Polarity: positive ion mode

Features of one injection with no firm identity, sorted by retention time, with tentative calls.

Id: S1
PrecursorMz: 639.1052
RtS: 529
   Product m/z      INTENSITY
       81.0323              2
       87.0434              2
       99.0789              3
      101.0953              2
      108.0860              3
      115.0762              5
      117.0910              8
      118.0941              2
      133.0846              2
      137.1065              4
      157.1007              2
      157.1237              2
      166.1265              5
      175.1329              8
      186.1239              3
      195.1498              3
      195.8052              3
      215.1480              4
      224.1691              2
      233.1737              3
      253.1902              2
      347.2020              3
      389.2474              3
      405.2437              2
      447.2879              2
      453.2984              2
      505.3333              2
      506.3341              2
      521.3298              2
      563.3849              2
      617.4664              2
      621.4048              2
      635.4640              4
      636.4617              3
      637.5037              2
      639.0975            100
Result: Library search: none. No confident formula. Fragments with one fitting formula: 157.1007 C12H13+, 137.1065 C8H13N2+, 117.0910 C6H13O2+, 87.0434 C4H7O2+.

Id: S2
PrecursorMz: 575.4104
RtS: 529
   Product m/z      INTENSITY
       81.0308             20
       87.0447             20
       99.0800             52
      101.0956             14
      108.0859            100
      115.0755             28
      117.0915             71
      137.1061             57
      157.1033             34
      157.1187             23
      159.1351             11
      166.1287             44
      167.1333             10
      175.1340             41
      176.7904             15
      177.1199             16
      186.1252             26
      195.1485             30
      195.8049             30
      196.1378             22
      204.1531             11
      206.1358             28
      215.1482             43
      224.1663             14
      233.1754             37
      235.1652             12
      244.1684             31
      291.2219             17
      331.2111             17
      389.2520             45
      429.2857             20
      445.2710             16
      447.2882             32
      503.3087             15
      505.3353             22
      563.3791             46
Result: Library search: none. No confident formula. Fragments with one fitting formula: 117.0915 C6H13O2+, 115.0755 C6H11O2+.

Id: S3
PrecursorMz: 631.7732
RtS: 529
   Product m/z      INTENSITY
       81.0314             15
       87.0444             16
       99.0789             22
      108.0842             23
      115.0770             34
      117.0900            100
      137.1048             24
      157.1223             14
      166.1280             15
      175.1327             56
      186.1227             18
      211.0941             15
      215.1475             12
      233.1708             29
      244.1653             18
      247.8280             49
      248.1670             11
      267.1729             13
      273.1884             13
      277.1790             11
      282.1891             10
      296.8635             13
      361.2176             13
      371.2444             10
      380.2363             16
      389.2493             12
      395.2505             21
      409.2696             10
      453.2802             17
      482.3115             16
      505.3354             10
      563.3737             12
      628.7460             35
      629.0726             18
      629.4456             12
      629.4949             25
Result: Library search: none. No confident formula. Fragments with one fitting formula: 157.1223 C9H17O2+, 87.0444 C4H7O2+.

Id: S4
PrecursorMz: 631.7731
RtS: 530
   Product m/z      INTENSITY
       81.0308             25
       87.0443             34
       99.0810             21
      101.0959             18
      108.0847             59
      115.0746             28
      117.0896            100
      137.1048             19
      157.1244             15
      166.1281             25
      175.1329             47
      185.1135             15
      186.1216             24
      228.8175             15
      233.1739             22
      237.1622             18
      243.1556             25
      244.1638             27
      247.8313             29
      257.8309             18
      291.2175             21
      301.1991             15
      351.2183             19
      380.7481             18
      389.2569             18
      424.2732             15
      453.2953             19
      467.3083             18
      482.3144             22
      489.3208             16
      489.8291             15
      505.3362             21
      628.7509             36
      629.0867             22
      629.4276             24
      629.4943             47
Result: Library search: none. No confident formula. Fragments with one fitting formula: 101.0959 C6H13O+, 87.0443 C4H7O2+.

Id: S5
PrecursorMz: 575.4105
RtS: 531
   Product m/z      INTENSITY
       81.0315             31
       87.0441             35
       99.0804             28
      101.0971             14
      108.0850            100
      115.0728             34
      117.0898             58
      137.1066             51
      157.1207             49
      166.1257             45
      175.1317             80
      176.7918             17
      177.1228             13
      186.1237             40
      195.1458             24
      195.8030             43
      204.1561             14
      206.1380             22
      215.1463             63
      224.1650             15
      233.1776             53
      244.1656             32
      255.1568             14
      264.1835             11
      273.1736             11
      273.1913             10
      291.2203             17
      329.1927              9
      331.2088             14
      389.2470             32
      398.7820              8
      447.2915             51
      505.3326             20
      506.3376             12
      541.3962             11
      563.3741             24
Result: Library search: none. No confident formula. Fragments with one fitting formula: 137.1066 C8H13N2+, 99.0804 C6H11O+, 87.0441 C4H7O2+.

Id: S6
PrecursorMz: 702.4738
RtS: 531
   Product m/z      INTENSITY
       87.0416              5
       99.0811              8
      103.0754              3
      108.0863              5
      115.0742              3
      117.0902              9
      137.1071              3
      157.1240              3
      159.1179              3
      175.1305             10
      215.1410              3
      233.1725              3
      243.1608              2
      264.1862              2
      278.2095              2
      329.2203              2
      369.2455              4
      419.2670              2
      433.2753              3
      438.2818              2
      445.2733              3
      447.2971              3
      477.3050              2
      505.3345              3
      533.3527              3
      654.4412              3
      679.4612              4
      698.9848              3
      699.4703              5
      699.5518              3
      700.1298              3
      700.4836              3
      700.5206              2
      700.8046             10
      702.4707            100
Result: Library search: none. No confident formula. Fragments with one fitting formula: 137.1071 C8H13N2+, 103.0754 C5H11O2+.

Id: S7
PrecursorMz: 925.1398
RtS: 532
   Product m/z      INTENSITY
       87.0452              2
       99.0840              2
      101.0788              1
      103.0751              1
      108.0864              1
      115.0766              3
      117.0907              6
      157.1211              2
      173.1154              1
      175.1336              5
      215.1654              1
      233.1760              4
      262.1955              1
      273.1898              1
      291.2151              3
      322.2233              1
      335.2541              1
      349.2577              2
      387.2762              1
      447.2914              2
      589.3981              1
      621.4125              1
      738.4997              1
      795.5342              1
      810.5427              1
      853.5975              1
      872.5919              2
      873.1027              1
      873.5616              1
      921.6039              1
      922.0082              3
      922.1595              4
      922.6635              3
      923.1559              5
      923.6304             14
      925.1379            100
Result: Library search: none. No confident formula. Fragments with one fitting formula: 117.0907 C6H13O2+, 103.0751 C5H11O2+.

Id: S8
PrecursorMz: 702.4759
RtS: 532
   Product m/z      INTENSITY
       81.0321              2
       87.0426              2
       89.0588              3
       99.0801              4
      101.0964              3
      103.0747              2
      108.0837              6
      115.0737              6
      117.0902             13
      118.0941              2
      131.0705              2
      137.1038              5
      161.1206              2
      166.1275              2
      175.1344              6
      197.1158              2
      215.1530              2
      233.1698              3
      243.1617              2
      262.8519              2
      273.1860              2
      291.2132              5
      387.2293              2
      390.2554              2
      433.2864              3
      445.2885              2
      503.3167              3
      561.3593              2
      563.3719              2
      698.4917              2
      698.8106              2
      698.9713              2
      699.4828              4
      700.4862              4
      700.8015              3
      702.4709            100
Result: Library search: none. No confident formula. Fragments with one fitting formula: 131.0705 C6H11O3+, 101.0964 C6H13O+, 99.0801 C6H11O+.
